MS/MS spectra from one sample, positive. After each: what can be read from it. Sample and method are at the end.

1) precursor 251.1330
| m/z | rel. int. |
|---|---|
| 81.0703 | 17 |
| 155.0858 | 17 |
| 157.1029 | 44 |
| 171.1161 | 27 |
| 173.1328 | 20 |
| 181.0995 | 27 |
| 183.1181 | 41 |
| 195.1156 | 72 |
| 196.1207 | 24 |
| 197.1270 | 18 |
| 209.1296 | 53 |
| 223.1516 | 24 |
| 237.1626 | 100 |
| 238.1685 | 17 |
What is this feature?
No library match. No formula scored well. Fragments with one fitting formula: 173.1328 C13H17+, 81.0703 C6H9+. Observed at 401 s.

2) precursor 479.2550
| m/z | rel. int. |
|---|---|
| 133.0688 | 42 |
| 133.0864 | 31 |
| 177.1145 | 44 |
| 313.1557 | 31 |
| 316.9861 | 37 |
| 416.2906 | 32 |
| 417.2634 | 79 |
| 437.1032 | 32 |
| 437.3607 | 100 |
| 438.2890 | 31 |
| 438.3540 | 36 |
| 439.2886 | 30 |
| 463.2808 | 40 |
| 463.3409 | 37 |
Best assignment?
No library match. No formula scored well. Fragments with one fitting formula: 133.0864 C6H13O3+. Often a marker: 133.0864 (polyethylene glycol unit); isomers are possible. Observed at 388 s.

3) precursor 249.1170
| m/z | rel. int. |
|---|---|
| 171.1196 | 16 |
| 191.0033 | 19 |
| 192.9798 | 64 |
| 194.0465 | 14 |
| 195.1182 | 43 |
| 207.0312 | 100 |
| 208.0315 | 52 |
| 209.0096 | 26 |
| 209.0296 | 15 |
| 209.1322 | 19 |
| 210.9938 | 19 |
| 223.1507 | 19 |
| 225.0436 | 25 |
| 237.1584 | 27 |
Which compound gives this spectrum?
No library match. No formula scored well. Observed at 391 s.

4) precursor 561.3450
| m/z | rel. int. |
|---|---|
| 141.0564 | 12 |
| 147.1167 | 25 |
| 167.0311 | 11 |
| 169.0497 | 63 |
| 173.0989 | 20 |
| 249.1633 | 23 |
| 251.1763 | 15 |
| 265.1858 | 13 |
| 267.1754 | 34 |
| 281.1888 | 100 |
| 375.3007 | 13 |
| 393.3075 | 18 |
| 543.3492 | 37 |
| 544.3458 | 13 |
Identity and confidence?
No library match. No formula scored well. Fragments with one fitting formula: 147.1167 C11H15+. Observed at 391 s.

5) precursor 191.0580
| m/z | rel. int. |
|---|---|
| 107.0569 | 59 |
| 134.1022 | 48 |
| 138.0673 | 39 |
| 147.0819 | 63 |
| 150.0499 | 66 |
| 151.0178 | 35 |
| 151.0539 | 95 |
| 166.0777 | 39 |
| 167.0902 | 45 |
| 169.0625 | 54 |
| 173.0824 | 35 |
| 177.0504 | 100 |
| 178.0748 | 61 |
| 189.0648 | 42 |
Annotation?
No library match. No formula scored well. Observed at 390 s.

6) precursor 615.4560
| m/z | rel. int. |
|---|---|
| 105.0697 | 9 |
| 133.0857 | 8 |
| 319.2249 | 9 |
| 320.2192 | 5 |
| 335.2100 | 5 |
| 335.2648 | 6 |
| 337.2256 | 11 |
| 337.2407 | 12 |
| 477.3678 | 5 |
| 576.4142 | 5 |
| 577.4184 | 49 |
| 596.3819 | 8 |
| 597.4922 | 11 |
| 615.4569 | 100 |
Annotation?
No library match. No formula scored well. Fragments with one fitting formula: 105.0697 C8H9+. Observed at 390 s.

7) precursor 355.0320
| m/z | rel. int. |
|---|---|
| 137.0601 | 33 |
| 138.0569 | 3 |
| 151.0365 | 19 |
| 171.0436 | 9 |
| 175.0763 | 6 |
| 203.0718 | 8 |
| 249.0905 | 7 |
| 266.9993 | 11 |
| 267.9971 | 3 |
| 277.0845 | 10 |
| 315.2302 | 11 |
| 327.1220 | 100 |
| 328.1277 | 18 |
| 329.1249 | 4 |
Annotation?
Likely siloxane background ion. This scan alone may not settle the call. Observed at 394 s.

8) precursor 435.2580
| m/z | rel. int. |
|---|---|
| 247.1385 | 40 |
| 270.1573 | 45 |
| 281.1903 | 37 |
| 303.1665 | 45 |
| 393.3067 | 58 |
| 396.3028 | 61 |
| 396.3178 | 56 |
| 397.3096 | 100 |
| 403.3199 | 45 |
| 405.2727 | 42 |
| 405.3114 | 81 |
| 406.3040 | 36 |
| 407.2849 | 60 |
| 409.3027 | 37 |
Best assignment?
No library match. No formula scored well. Observed at 387 s.

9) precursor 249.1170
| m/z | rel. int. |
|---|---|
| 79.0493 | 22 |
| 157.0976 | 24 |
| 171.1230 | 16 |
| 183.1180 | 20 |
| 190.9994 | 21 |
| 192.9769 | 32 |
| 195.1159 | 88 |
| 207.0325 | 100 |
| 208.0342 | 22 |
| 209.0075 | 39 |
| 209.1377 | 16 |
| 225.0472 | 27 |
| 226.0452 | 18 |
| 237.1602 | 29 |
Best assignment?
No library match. No formula scored well. Observed at 390 s.

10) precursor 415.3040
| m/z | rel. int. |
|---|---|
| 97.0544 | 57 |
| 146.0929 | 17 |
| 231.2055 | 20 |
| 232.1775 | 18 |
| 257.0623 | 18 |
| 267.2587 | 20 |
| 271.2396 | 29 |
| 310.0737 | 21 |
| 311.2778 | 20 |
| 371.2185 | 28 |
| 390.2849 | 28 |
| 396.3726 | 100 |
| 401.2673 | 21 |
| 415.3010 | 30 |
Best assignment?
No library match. No formula scored well. Fragments with one fitting formula: 146.0929 C5H12N3O2+. Observed at 402 s.

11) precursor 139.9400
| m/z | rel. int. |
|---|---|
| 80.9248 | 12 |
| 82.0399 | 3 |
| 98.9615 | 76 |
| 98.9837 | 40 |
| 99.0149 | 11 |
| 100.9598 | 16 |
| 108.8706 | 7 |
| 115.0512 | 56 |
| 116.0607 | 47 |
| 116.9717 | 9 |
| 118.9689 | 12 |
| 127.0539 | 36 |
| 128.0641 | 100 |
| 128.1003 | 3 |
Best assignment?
Likely inorganic or metal-containing ion. This scan alone may not settle the call. Observed at 382 s.

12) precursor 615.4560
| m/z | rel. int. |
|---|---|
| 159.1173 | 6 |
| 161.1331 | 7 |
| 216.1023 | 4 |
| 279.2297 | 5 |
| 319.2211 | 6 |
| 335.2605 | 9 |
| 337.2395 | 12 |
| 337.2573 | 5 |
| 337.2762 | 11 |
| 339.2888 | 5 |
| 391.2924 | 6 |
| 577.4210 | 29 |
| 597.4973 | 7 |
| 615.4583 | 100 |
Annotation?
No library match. No formula scored well. Fragments with one fitting formula: 161.1331 C12H17+, 159.1173 C12H15+. Observed at 390 s.

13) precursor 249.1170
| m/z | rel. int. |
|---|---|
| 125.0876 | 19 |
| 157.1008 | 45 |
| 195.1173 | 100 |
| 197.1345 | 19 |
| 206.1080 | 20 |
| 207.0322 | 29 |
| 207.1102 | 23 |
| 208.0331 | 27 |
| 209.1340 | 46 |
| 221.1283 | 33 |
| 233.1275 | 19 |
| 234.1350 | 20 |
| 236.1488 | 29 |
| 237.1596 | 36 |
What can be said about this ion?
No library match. No formula scored well. Observed at 389 s.

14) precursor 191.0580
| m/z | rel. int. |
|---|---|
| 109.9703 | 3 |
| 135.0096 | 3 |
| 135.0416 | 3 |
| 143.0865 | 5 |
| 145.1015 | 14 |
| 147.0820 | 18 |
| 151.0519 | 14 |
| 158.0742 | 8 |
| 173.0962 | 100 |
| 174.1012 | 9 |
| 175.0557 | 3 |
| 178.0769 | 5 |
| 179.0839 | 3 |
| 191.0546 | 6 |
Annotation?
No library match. No formula scored well. Observed at 389 s.

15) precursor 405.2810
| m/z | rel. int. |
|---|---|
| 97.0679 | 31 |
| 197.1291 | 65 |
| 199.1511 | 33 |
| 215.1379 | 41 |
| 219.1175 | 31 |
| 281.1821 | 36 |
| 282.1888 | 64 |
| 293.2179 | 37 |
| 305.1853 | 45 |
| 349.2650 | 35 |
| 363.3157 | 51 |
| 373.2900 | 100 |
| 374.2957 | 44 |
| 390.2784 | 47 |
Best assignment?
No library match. No formula scored well. Observed at 399 s.

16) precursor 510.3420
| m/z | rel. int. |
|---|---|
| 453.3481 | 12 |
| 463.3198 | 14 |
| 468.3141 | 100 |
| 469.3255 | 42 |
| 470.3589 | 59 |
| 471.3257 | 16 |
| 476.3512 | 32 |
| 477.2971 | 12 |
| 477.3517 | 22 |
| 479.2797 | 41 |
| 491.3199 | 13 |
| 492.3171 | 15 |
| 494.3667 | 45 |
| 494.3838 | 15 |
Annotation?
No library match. No formula scored well. Observed at 385 s.

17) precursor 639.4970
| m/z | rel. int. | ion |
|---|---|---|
| 145.0644 | 8 | C10H9O+ |
| 241.1635 | 7 |  |
| 249.1289 | 10 | C18H17O+ |
| 249.1658 | 7 |  |
| 277.1603 | 24 | C20H21O+ |
| 278.1599 | 9 |  |
| 281.1581 | 6 |  |
| 295.1662 | 8 | C18H24NaO2+ |
| 296.1707 | 5 |  |
| 309.1847 | 15 |  |
| 589.4609 | 10 |  |
| 621.4839 | 18 | C39H66NaO4+ (H2O lost) |
| 622.4929 | 7 | C39H67NaO4+• |
| 639.4960 | 100 | C39H68NaO5+ precursor |
Which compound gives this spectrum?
Ion formula probably C39H68NaO5+. Another ion of the same compound would help confirm this. Observed at 394 s.

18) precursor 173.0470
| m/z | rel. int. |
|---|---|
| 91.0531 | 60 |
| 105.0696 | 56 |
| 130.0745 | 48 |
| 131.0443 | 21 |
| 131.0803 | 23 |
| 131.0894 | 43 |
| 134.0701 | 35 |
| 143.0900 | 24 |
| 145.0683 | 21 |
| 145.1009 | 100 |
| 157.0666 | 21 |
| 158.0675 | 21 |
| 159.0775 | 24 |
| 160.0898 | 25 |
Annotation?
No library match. No formula scored well. Observed at 390 s.

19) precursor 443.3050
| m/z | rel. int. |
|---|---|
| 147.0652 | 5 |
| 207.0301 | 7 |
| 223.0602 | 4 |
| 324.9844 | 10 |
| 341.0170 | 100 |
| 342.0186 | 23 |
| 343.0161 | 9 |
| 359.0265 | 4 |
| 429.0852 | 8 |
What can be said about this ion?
Likely siloxane background ion. Observed at 393 s.

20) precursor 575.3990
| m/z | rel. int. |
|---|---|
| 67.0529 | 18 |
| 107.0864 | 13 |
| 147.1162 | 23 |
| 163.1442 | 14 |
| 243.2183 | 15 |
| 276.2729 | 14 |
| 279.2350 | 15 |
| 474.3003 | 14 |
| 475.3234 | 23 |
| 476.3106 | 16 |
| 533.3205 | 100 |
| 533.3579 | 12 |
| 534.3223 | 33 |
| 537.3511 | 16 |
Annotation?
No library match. No formula scored well. Fragments with one fitting formula: 163.1442 C7H19N2O2+, 107.0864 C8H11+. Observed at 390 s.

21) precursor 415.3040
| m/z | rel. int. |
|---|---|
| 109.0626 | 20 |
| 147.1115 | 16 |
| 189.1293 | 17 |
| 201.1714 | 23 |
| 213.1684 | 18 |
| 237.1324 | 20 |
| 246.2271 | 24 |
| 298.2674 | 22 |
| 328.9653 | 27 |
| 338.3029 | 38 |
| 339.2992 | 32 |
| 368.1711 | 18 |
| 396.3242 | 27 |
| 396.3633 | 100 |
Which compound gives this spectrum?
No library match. No formula scored well. Observed at 401 s.

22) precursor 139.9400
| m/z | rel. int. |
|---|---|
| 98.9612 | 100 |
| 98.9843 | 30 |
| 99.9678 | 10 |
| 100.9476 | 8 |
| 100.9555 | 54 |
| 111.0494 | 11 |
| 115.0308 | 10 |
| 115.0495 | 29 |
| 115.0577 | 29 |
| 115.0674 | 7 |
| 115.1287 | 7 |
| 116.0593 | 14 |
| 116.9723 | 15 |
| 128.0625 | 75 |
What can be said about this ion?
Likely inorganic or metal-containing ion. This scan alone may not settle the call. Observed at 382 s.

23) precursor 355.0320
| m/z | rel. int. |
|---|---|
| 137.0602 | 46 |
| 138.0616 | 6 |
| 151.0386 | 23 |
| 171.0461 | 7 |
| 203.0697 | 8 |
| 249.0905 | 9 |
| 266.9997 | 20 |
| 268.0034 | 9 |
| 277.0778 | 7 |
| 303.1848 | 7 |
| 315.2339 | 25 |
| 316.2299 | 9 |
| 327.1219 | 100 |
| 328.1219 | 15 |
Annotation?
Likely siloxane background ion. This scan alone may not settle the call. Observed at 393 s.

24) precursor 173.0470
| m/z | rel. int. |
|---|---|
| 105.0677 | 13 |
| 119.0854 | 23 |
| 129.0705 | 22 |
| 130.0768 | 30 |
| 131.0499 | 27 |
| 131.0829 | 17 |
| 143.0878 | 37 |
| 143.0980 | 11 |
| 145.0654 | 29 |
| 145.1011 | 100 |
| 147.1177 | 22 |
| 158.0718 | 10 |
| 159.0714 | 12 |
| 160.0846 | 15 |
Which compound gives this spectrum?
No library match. No formula scored well. Observed at 389 s.

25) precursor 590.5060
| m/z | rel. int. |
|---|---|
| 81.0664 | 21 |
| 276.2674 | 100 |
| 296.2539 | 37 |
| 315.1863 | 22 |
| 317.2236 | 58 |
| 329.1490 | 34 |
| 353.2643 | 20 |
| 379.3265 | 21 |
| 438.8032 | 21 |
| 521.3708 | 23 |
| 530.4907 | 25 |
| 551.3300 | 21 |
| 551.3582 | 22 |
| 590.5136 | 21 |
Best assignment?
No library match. No formula scored well. Observed at 404 s.

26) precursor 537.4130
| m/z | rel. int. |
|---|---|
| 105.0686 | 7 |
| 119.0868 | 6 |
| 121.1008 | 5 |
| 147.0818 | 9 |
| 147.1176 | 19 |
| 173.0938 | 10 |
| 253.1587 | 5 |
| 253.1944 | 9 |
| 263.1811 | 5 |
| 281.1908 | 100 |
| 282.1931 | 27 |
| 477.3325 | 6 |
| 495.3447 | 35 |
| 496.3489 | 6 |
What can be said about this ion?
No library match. No formula scored well. Fragments with one fitting formula: 147.1176 C11H15+, 121.1008 C9H13+. Observed at 390 s.

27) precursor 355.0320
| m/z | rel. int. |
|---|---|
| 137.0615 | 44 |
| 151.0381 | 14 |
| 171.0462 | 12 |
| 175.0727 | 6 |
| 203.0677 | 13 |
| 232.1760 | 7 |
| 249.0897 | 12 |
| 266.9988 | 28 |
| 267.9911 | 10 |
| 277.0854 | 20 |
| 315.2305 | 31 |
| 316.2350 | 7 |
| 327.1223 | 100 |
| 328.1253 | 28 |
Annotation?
Likely siloxane background ion. This scan alone may not settle the call. Observed at 394 s.

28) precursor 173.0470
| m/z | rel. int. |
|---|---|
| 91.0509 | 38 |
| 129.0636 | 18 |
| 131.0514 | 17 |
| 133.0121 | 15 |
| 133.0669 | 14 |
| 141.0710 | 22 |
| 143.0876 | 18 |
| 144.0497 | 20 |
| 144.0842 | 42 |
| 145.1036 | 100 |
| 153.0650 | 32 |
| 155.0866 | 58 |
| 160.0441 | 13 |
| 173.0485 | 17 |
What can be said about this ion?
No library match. No formula scored well. Observed at 391 s.

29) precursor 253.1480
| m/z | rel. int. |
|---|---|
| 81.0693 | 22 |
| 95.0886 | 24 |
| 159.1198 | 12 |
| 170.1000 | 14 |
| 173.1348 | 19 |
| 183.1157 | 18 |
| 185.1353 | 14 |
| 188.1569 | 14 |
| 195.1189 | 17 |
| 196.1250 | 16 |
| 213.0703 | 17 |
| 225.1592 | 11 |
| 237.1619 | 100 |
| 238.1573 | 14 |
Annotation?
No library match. No formula scored well. Observed at 404 s.

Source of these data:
Species: Lecanicillium psalliotae
Instrument: Xevo TQ MS
Strain: H35
Medium: oats
Study: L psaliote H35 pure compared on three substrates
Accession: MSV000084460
